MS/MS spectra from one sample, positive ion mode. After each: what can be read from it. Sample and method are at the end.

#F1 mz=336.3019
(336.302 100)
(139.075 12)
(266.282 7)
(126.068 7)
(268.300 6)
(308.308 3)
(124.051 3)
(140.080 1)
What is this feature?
Mass differences fit CO to 308.308. Small ions: 124.051 C5H6N3O+. Eluted at 462 s.

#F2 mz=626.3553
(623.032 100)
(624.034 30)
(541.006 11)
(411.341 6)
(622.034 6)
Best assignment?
The ion is C32H52NO11+. Some main peaks are unassigned, so the spectrum may be mixed. Eluted at 487 s.

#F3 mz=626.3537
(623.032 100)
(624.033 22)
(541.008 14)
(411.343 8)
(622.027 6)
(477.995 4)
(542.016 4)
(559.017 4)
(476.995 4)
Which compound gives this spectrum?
Ion formula probably C32H52NO11+. A better scan would help confirm this. Some main peaks are unassigned, so the spectrum may be mixed. Eluted at 488 s.

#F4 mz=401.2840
(298.259 100) (C18H36NS+)
(401.288 28) (precursor)
(240.269 26) (C16H34N+)
(299.266 16)
(252.272 11)
(116.053 11) (C5H10NS+)
(255.216 10) (C16H31S+)
(300.253 9)
(238.253 8)
(264.267 8)
(116.018 7) (C4H6NOS+)
(241.273 7)
(130.048 6)
(384.252 6)
(281.232 5) (C18H33S+)
(101.046 4)
(385.260 4)
Best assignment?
Likely formula C21H40N2O3S ([M+H]+, ion C21H41N2O3S+). Class: Carboxylic acids and derivatives. Confidence 0.82. Eluted at 501 s.
Possible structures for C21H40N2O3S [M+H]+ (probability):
- 0.18 CCCCCCCCCCCCCCCC1NC(C(=O)NCC(=O)O)CS1 (in silico)
- 0.82 something else

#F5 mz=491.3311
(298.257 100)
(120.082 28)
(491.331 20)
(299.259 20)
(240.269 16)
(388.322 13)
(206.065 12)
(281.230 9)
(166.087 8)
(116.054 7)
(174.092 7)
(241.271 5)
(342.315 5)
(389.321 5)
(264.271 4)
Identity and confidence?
Likely formula C28H46N2O3S ([M+H]+, ion C28H47N2O3S+). Eluted at 566 s.

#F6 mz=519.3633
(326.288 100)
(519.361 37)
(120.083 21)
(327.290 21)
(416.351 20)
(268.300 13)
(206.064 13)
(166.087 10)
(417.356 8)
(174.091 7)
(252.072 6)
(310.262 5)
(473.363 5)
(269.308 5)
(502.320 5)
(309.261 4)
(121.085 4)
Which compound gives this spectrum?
Likely formula C30H50N2O3S ([M+H]+, ion C30H51N2O3S+). Eluted at 590 s.

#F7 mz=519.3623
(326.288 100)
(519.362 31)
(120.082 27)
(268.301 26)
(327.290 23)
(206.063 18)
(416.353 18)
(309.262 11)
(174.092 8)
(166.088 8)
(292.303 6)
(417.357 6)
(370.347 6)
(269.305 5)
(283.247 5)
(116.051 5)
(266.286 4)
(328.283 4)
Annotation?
Likely formula C30H50N2O3S ([M+H]+, ion C30H51N2O3S+). Eluted at 598 s.

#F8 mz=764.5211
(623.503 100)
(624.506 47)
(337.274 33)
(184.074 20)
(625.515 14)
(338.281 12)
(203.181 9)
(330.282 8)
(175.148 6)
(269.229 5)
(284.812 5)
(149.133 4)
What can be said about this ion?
The ion is C43H75NO8P+. Eluted at 636 s.

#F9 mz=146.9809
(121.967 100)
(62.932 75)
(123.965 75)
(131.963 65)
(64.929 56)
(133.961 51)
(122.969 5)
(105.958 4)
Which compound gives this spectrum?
Reads as inorganic or metal-containing ion. Confidence 0.80. Eluted at 639 s.

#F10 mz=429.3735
(165.091 100) (C10H13O2+)
(177.091 28) (C11H13O2+)
(429.375 21) (precursor)
(205.123 18) (C13H17O2+)
(191.107 17) (C12H15O2+)
(149.097 15) (C10H13O+)
(166.095 15)
(163.112 12) (C11H15O+)
(219.139 9) (C14H19O2+)
(137.098 6)
(179.107 6) (C11H15O2+)
(233.153 5)
(175.112 5)
(261.185 5)
(121.103 5) (C9H13+)
(247.171 4) (C16H23O2+)
Identity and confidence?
Likely formula C29H48O2 ([M+H]+, ion C29H49O2+). Class: Prenol lipids. Confidence 0.72. Eluted at 639 s.
Possible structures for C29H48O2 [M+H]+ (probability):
- 0.30 C=C(C)CCCC(C)CCCC(C)CCCC1(C)CCc2c(C)c(O)c(C)c(C)c2O1
- 0.03 C=C(C)C(CCC(C)CCCC(C)C)CCC1(C)CCc2c(C)c(O)c(C)c(C)c2O1
- 0.67 something else

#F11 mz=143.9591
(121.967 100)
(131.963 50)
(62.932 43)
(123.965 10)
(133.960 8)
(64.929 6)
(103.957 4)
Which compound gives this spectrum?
Reads as inorganic or metal-containing ion. Confidence 0.80. Eluted at 654 s.

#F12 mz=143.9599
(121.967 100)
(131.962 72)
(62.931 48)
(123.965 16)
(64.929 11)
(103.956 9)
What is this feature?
Reads as inorganic or metal-containing ion. Confidence 0.80. Eluted at 655 s.

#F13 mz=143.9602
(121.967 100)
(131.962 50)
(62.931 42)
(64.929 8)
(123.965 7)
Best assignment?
Reads as inorganic or metal-containing ion. Confidence 0.80. Eluted at 659 s.

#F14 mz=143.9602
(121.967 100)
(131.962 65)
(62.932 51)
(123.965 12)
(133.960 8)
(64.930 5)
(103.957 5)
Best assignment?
Reads as inorganic or metal-containing ion. Confidence 0.80. Eluted at 667 s.

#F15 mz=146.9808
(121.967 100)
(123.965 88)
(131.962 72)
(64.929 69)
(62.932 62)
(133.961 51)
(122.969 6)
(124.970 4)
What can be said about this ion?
Reads as inorganic or metal-containing ion. Confidence 0.80. Eluted at 670 s.

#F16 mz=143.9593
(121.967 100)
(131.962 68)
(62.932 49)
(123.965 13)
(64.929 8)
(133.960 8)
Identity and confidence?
Reads as inorganic or metal-containing ion. Confidence 0.80. Eluted at 700 s.

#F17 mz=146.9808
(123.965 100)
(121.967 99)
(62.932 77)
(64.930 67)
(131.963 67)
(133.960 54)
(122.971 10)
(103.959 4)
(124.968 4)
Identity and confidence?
Reads as inorganic or metal-containing ion. Confidence 0.80. Eluted at 704 s.

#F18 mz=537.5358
(282.280 100) (C18H36NO+)
(299.307 27) (C18H39N2O+)
(283.283 19)
(281.297 16) (C18H37N2+)
(300.310 5)
(537.536 4) (precursor)
What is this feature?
[M+H]+ of C34H68N2O2; a weak lead is N-[2-(hexadecanoylamino)ethyl]hexadecanamide, CCCCCCCCCCCCCCCC(=O)NCCNC(=O)CCCCCCCCCCCCCCC or something close to it. Class: Fatty Acyls. Confidence 0.68. Eluted at 718 s.
Possible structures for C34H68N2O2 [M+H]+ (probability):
- 0.68 N-[2-(hexadecanoylamino)ethyl]hexadecanamide, CCCCCCCCCCCCCCCC(=O)NCCNC(=O)CCCCCCCCCCCCCCC
- 0.32 something else

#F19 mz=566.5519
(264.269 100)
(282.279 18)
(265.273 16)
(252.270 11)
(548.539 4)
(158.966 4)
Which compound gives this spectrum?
The ion is C36H72NO3+. A better scan would help confirm this. Eluted at 728 s.

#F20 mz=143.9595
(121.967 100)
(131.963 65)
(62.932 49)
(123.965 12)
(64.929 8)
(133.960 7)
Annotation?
Reads as inorganic or metal-containing ion. Confidence 0.80. Eluted at 731 s.

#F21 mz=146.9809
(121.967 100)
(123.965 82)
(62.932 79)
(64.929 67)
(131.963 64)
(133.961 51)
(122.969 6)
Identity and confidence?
Reads as inorganic or metal-containing ion. Confidence 0.80. Eluted at 735 s.

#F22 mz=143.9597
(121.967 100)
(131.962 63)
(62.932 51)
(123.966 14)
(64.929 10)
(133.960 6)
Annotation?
Reads as inorganic or metal-containing ion. Confidence 0.80. Eluted at 762 s.

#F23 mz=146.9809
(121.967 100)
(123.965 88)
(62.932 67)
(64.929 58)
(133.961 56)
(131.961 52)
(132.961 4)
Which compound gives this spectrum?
Reads as inorganic or metal-containing ion. Confidence 0.80. Eluted at 768 s.

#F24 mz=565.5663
(310.311 100) (C20H40NO+)
(282.280 89) (C18H36NO+)
(311.315 23)
(283.282 22)
(327.338 19) (C20H43N2O+)
(299.307 17) (C18H39N2O+)
(281.296 15) (C18H37N2+)
(309.326 14)
(565.566 9) (precursor)
(328.339 5)
(158.963 5)
Best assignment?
[M+H]+ of C36H72N2O2; a weak lead is N-[2-(hexadecanoylamino)ethyl]octadecanamide, CCCCCCCCCCCCCCCCCC(=O)NCCNC(=O)CCCCCCCCCCCCCCC or something close to it. Class: Fatty Acyls. Confidence 0.63. Eluted at 786 s.
Possible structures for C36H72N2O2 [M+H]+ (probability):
- 0.63 N-[2-(hexadecanoylamino)ethyl]octadecanamide, CCCCCCCCCCCCCCCCCC(=O)NCCNC(=O)CCCCCCCCCCCCCCC
- 0.37 something else

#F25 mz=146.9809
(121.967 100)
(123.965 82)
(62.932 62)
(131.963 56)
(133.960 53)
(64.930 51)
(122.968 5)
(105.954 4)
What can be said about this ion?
Reads as inorganic or metal-containing ion. Confidence 0.80. Eluted at 790 s.

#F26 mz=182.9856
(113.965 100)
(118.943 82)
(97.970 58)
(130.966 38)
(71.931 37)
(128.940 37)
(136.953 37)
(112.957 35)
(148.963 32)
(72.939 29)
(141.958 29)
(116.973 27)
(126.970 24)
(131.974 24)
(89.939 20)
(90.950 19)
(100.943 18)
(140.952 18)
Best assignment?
Reads as inorganic or metal-containing ion. Confidence 0.80. Eluted at 802 s.

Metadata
Source given for the study: food metagenome
Mass spectrometer: maXis
Method: dilution 1x
Material: chunked chicken
Title: GFOP - subsets - Qemistree
